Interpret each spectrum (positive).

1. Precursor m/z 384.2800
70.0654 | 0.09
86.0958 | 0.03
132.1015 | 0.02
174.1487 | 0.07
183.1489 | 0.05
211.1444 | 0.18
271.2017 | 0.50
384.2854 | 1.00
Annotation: Fragments with one fitting formula: 86.0958 C5H12N+, 70.0654 C4H8N+. Elutes at 4.4 min.

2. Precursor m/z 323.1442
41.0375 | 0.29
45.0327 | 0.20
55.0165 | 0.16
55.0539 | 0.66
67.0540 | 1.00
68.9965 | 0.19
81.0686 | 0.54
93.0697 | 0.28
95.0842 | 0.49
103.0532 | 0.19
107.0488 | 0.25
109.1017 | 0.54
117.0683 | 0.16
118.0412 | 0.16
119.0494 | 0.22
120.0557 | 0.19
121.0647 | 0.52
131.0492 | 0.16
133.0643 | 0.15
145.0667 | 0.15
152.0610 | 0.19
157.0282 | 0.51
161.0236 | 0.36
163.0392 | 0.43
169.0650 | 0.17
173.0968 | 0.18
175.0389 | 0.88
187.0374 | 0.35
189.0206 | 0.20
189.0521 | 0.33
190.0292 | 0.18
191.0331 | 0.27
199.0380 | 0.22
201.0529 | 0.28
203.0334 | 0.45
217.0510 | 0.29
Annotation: Fragments with one fitting formula: 109.1017 C8H13+, 93.0697 C7H9+, 67.0540 C5H7+, 55.0539 C4H7+, 45.0327 C2H5O+, 41.0375 C3H5+. Elutes at 4.4 min.

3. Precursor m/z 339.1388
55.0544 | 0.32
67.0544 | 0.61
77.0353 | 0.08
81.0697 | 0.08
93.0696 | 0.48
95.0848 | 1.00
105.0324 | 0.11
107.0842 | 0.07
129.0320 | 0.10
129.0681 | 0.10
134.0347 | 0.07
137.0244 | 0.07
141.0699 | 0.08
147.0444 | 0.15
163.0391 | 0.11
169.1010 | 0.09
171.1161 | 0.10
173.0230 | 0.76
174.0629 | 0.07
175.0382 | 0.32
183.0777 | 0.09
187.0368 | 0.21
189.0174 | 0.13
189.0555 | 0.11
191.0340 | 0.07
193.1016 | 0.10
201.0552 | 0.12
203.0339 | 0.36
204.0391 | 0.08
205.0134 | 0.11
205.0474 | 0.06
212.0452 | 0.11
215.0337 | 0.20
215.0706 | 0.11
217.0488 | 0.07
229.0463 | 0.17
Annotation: Likely metal adduct ion. Confidence 0.51. Elutes at 4.4 min.

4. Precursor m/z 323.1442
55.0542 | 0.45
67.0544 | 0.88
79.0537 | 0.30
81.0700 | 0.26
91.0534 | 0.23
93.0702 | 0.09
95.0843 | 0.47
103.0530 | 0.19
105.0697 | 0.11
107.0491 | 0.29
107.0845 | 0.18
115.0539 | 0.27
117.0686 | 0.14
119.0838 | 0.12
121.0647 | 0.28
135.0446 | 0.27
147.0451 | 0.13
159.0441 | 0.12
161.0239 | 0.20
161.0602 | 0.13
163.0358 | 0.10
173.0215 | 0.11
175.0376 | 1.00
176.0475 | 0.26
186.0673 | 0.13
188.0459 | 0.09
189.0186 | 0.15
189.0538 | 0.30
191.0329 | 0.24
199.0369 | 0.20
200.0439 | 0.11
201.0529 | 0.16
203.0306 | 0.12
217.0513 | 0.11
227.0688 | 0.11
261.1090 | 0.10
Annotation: Fragments with one fitting formula: 115.0539 C9H7+, 105.0697 C8H9+, 93.0702 C7H9+, 91.0534 C7H7+, 81.0700 C6H9+, 79.0537 C6H7+, 67.0544 C5H7+, 55.0542 C4H7+. Elutes at 4.5 min.

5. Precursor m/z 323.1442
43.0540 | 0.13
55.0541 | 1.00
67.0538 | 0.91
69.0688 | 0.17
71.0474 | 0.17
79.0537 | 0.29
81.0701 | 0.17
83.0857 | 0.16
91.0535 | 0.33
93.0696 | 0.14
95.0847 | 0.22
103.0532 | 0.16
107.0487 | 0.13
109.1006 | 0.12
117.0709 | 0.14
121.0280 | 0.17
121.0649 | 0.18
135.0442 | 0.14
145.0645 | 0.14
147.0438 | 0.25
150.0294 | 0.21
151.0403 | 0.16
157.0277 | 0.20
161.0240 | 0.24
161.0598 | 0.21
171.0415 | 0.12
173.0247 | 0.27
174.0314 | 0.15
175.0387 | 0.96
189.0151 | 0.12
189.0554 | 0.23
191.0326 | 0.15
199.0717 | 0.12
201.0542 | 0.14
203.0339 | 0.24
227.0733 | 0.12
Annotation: Fragments with one fitting formula: 121.0649 C8H9O+, 109.1006 C8H13+, 95.0847 C7H11+, 93.0696 C7H9+, 91.0535 C7H7+, 83.0857 C6H11+, 81.0701 C6H9+, 79.0537 C6H7+, 69.0688 C5H9+, 67.0538 C5H7+, 55.0541 C4H7+, 43.0540 C3H7+. Elutes at 4.5 min.

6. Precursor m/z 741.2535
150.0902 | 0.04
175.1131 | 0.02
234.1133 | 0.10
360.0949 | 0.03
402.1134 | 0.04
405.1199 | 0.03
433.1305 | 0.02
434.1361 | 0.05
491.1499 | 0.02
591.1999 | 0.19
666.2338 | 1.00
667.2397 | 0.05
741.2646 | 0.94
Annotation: Candidate ion formulas, none certain: C29H45N2O20+ 0.09. Elutes at 4.5 min.

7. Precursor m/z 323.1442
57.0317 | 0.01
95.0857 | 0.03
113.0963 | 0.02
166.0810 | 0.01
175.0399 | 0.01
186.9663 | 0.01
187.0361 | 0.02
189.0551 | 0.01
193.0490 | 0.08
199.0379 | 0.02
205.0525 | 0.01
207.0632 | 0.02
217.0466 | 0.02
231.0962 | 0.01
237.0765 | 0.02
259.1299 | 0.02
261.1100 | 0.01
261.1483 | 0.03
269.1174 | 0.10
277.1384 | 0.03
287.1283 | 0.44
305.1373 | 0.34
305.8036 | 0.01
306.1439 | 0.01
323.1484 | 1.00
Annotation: Fragments with one fitting formula: 113.0963 C7H13O+, 95.0857 C7H11+. Elutes at 4.5 min.

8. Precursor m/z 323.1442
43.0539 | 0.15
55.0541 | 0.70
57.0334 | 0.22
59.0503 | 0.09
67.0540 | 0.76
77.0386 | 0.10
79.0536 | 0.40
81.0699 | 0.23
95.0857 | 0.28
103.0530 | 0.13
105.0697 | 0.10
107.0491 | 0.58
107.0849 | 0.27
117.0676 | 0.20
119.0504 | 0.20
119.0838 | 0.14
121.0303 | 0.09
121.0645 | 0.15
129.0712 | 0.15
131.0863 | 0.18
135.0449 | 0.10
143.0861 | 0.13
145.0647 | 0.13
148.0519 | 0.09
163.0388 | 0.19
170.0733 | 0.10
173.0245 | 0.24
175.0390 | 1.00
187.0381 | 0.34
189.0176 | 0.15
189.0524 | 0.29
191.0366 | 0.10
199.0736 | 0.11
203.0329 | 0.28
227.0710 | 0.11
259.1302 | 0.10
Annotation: Fragments with one fitting formula: 143.0861 C11H11+, 131.0863 C10H11+, 107.0849 C8H11+, 105.0697 C8H9+, 95.0857 C7H11+, 81.0699 C6H9+, 79.0536 C6H7+, 77.0386 C6H5+, 67.0540 C5H7+, 57.0334 C3H5O+, 55.0541 C4H7+, 43.0539 C3H7+. Elutes at 4.5 min.

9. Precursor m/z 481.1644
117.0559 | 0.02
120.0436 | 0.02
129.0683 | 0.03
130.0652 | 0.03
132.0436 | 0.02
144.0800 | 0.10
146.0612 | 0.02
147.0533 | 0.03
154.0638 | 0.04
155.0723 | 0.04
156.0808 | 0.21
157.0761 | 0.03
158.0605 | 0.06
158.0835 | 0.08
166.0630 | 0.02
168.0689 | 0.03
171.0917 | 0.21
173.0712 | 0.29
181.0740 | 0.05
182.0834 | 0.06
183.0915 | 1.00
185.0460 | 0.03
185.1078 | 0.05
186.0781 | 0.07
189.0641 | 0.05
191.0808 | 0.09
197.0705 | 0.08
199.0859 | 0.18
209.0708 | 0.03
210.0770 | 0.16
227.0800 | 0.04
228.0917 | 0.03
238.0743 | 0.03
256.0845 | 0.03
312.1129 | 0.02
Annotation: Fragments with one fitting formula: 156.0808 C11H10N+, 144.0800 C10H10N+. Candidate ion formulas, none certain: C18H29N2O13+ 0.19. Elutes at 4.5 min.

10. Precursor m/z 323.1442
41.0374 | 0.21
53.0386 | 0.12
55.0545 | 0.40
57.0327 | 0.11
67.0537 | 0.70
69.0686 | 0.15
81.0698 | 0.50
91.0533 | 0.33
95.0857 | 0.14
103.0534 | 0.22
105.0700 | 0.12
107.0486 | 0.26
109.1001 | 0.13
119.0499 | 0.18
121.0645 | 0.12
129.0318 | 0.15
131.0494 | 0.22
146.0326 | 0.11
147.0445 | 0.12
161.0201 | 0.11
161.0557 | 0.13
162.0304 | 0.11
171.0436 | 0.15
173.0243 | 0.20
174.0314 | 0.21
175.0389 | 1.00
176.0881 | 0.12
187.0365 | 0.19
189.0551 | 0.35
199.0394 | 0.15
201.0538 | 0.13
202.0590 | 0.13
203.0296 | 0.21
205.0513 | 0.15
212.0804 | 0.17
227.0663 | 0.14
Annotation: Fragments with one fitting formula: 105.0700 C8H9+, 103.0534 C8H7+, 95.0857 C7H11+, 81.0698 C6H9+, 67.0537 C5H7+, 57.0327 C3H5O+, 55.0545 C4H7+, 53.0386 C4H5+. Elutes at 4.5 min.

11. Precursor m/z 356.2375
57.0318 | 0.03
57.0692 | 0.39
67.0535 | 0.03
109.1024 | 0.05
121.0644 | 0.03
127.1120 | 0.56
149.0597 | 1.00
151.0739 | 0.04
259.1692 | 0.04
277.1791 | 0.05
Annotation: Fragments with one fitting formula: 127.1120 C8H15O+, 57.0692 C4H9+. Elutes at 4.6 min.

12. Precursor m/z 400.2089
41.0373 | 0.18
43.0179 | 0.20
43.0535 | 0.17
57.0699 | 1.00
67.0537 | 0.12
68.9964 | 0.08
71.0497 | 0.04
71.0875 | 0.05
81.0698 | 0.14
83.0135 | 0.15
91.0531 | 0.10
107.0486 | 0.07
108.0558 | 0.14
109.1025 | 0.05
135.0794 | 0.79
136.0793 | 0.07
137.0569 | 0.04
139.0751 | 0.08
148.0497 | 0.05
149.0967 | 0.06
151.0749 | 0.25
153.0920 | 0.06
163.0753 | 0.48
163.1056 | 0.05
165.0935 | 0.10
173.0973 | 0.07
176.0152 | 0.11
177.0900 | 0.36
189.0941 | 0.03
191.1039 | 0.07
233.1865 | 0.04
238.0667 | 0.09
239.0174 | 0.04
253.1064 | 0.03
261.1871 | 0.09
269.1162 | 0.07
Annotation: Fragments with one fitting formula: 149.0967 C10H13O+, 83.0135 C4H3O2+, 81.0698 C6H9+, 67.0537 C5H7+, 57.0699 C4H9+, 43.0535 C3H7+, 43.0179 C2H3O+. Elutes at 4.6 min.

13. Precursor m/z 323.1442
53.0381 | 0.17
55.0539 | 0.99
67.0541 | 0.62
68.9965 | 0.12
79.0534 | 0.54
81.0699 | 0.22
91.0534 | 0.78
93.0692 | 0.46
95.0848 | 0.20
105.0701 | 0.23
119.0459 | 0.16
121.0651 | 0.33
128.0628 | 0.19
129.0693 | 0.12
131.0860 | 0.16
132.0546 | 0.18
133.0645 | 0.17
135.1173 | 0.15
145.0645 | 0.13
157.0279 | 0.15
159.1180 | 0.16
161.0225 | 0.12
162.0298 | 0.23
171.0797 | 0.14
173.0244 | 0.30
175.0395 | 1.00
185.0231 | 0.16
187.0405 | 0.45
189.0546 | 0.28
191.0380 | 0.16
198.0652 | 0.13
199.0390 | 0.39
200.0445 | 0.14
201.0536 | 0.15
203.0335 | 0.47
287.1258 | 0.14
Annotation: Fragments with one fitting formula: 135.1173 C10H15+, 131.0860 C10H11+, 129.0693 C10H9+, 121.0651 C8H9O+, 105.0701 C8H9+, 95.0848 C7H11+, 93.0692 C7H9+, 91.0534 C7H7+, 81.0699 C6H9+, 79.0534 C6H7+, 67.0541 C5H7+, 55.0539 C4H7+, 53.0381 C4H5+. Elutes at 4.6 min.

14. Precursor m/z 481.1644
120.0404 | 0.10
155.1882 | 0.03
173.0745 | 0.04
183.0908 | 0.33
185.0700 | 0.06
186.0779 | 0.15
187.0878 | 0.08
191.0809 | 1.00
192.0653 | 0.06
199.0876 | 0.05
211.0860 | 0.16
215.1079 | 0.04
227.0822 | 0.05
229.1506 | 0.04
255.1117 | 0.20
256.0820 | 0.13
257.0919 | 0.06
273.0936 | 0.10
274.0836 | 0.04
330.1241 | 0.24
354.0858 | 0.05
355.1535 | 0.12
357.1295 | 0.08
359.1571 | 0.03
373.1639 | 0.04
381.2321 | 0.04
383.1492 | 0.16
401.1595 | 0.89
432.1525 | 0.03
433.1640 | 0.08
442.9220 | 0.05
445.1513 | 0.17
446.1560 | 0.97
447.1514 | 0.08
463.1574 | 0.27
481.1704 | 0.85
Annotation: Candidate ion formulas, none certain: C25H23F2N4O4+ 0.27. Elutes at 4.6 min.

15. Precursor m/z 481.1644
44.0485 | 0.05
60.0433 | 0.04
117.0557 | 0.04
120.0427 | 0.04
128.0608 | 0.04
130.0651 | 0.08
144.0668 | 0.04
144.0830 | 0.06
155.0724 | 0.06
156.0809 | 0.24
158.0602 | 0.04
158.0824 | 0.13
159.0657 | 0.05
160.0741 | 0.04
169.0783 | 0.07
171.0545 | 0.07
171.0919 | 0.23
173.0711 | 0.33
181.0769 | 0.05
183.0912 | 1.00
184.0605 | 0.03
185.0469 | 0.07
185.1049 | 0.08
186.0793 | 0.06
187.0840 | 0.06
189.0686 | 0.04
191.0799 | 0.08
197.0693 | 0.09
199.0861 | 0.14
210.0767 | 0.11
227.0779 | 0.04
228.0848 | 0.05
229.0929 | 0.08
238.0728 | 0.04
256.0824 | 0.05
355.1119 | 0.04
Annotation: Fragments with one fitting formula: 156.0809 C11H10N+, 130.0651 C9H8N+. Elutes at 4.6 min.

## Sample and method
Source: Penicillium atrosanguineum
Mass spectrometer: 6545 Q-TOF LC/MS
Preparation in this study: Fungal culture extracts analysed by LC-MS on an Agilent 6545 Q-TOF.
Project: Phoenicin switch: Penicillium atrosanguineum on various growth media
